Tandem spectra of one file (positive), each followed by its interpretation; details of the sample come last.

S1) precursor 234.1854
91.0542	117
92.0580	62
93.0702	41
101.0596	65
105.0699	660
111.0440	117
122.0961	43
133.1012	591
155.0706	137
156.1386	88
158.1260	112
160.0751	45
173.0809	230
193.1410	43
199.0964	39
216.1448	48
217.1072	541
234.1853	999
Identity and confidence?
Ion C15H24NO+, likely [M+H]+ of C15H23NO; structure open. Eluted at 581 s.
Fragment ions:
234.1853 precursor
156.1386 C9H18NO+ loss of C6H6
133.1012 C10H13+
122.0961 C8H12N+
105.0699 C8H9+
93.0702 C7H9+
91.0542 C7H7+

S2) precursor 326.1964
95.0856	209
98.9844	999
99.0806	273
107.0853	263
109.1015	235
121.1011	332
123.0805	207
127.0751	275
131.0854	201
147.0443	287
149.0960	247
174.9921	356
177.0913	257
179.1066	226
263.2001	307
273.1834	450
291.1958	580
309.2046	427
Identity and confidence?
Tentative composition C17H28NO5+. Another ion of the same compound would help confirm this. Eluted at 581 s.
Fragment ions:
179.1066 C11H15O2+
177.0913 C11H13O2+
149.0960 C10H13O+
147.0443 C9H7O2+
131.0854 C10H11+
127.0751 C7H11O2+
123.0805 C8H11O+
121.1011 C9H13+
109.1015 C8H13+
107.0853 C8H11+
99.0806 C6H11O+
95.0856 C7H11+

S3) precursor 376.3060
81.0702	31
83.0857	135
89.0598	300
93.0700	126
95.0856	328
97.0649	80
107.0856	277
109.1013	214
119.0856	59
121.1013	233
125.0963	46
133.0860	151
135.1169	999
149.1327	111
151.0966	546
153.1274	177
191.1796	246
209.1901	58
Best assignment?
Ion C20H42NO5+, likely [M+NH4]+ of C20H38O5; structure open. Eluted at 588 s.
Fragment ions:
191.1796 C14H23+
153.1274 C10H17O+
151.0966 C6H15O4+
149.1327 C11H17+
135.1169 C10H15+
125.0963 C8H13O+
121.1013 C9H13+
119.0856 C9H11+
109.1013 C8H13+
107.0856 C8H11+
97.0649 C6H9O+
95.0856 C7H11+
93.0700 C7H9+
83.0857 C6H11+

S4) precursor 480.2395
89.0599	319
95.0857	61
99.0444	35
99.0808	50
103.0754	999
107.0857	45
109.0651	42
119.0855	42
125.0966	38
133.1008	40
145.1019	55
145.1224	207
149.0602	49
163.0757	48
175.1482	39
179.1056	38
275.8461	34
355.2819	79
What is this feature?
Ranked ion formulas (unconfirmed): C28H34NO6+ 0.09. Small ions: 145.1224 C8H17O2+, 103.0754 C5H11O2+, 99.0808 C6H11O+, 95.0857 C7H11+, 89.0599 C4H9O2+. Possible markers: 89.0599 (polyethylene glycol unit). Eluted at 587 s.

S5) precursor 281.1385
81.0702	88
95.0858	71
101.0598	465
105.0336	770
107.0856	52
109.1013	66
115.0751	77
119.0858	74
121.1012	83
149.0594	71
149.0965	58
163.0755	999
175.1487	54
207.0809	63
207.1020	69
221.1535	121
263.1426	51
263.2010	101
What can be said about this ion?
Ion C15H21O5+, likely [M+H]+ of C15H20O5; structure open. Class: Benzene and substituted derivatives. Eluted at 581 s.
Fragment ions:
207.1020 C12H15O3+ loss of C3H6O2
175.1487 C13H19+
163.0755 C10H11O2+
149.0965 C10H13O+
149.0594 C9H9O2+
121.1012 C9H13+
119.0858 C9H11+
115.0751 C6H11O2+
109.1013 C8H13+
107.0856 C8H11+
105.0336 C7H5O+
101.0598 C5H9O2+
95.0858 C7H11+
81.0702 C6H9+

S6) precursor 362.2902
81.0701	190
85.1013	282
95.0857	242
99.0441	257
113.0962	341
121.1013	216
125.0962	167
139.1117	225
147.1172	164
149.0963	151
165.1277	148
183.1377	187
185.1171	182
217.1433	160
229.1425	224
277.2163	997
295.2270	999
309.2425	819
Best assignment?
Tentatively the lipid FA 18:1;O3 methyl ester (C19H36O5, [M+NH4]+). Eluted at 583 s.
Fragment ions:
309.2425 C19H33O3+ loss of 2 H2O + NH3
295.2270 C18H31O3+ loss of CH9NO2
277.2163 C18H29O2+ loss of CH11NO3
217.1433 C11H21O4+
185.1171 C10H17O3+
183.1377 C11H19O2+
165.1277 C11H17O+
149.0963 C10H13O+
147.1172 C11H15+
139.1117 C9H15O+
125.0962 C8H13O+
121.1013 C9H13+
113.0962 C7H13O+
99.0441 C5H7O2+
95.0857 C7H11+
85.1013 C6H13+
81.0701 C6H9+

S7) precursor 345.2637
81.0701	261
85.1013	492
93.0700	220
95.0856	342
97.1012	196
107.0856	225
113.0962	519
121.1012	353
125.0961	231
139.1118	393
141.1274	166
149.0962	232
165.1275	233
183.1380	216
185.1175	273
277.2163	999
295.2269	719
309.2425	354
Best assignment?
Tentatively the lipid FA 18:1;O3 methyl ester (C19H36O5, [M+H]+). Eluted at 582 s.
Fragment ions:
309.2425 C19H33O3+ loss of 2 H2O
295.2269 C18H31O3+ loss of CH6O2
277.2163 C18H29O2+ loss of CH8O3
185.1175 C10H17O3+
183.1380 C11H19O2+
165.1275 C11H17O+
149.0962 C10H13O+
141.1274 C9H17O+
139.1118 C9H15O+
125.0961 C8H13O+
121.1012 C9H13+
113.0962 C7H13O+
107.0856 C8H11+
97.1012 C7H13+
95.0856 C7H11+
93.0700 C7H9+
85.1013 C6H13+
81.0701 C6H9+

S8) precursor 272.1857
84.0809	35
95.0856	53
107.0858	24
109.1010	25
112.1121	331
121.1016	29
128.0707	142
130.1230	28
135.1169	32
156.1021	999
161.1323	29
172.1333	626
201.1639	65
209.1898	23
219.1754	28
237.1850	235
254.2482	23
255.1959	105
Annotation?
Ion C14H26NO4+, likely [M+H]+ of C14H25NO4; structure open. Eluted at 585 s.
Fragment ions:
172.1333 C9H18NO2+
156.1021 C8H14NO2+
128.0707 C6H10NO2+
112.1121 C7H14N+
95.0856 C7H11+

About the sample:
Source given for the study: environmental samples
Acquired on: Q Exactive
Study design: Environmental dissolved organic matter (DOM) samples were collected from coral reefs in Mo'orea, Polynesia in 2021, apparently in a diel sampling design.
Setting: coral reef
Material: reef water dissolved organic matter
Project: Moorea2021 Diel PearlJam Recharge
